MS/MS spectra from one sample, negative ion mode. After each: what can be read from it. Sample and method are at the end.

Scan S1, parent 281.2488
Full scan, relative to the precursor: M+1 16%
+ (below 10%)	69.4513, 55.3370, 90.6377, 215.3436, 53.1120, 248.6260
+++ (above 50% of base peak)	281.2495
Composition C18H33O2-; not identified further. A better scan would help confirm this. RT 7.9 min. Energy setting: 77.

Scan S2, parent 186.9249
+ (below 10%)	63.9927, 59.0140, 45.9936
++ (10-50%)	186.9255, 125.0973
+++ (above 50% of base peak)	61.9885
Unknown. RT 8.0 min. Energy setting: 77.

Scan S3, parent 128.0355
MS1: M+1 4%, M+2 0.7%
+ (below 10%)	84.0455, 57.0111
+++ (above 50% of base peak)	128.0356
Composition C5H6NO3-; not identified further. A better scan would help confirm this. (p = 0.96). RT 8.0 min. Energy setting: 77.
Peak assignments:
128.0356 = precursor
84.0455 = C4H6NO- (CO2 lost)

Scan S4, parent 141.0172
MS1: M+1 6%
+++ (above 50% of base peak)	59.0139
Likely formula C3H6O2 ([M-H+HCOONa]-, ion C4H6NaO4-). Another ion of the same compound would help confirm this. (p = 0.76). RT 8.0 min. Energy setting: 77.
Peak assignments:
59.0139 = C2H3O2- (C2H3NaO2 lost)

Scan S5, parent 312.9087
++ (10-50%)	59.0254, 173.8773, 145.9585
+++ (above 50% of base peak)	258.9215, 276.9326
Likely inorganic or metal-containing ion. A better scan would help confirm this. (p = 0.78). RT 8.0 min. Energy setting: 77.

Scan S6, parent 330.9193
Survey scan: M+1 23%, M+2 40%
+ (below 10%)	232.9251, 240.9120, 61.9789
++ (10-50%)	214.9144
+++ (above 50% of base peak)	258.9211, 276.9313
Likely inorganic or metal-containing ion. (p = 0.80). RT 7.9 min. Energy setting: 77.

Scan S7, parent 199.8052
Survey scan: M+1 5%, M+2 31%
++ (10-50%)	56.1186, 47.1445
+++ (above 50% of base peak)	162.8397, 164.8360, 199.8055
Likely inorganic or metal-containing ion. A better scan would help confirm this. (p = 0.78). RT 8.0 min. Energy setting: 77.

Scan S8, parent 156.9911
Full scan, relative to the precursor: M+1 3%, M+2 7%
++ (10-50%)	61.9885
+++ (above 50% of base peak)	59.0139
Neutral losses: H3PO4 to 59.0139. RT 8.0 min. Energy setting: 77.

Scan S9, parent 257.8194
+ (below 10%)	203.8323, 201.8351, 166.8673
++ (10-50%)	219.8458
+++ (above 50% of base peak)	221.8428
Likely inorganic or metal-containing ion. (p = 0.80). RT 8.0 min. Energy setting: 77.

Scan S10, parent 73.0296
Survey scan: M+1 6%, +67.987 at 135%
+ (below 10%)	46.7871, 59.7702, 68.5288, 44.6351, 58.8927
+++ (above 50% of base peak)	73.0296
Tentative composition C3H5O2-. A better scan would help confirm this. RT 8.0 min. Energy setting: 77.

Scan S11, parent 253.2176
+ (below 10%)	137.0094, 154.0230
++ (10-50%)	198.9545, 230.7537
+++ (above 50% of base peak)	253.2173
Composition C16H29O2-; not identified further. The spectrum may be mixed. RT 8.0 min. Energy setting: 77.

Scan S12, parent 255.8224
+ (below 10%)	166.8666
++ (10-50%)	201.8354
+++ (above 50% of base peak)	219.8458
Likely inorganic or metal-containing ion. (p = 0.80). RT 8.0 min. Energy setting: 77.

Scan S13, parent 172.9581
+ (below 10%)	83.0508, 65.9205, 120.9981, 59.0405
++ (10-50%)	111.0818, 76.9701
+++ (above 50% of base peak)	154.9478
Likely inorganic or metal-containing ion. (p = 0.80) The spectrum may be mixed. RT 8.0 min. Energy setting: 77.

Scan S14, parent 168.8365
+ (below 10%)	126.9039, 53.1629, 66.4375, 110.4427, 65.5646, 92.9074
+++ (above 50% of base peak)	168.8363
Likely inorganic or metal-containing ion. A better scan would help confirm this. (p = 0.76). RT 8.0 min. Energy setting: 77.

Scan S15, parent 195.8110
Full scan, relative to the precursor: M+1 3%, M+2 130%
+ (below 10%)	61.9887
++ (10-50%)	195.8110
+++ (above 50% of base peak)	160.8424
Likely inorganic or metal-containing ion. A better scan would help confirm this. (p = 0.77). RT 8.0 min. Energy setting: 77.

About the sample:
Mass spectrometer: Thermo Orbitrap Exploris 240
Preparation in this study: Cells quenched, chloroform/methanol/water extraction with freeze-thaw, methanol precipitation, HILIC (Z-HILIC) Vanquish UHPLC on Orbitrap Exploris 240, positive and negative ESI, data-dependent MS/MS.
Run type: pooled QC
Run details: material: Bacterial cells
Project: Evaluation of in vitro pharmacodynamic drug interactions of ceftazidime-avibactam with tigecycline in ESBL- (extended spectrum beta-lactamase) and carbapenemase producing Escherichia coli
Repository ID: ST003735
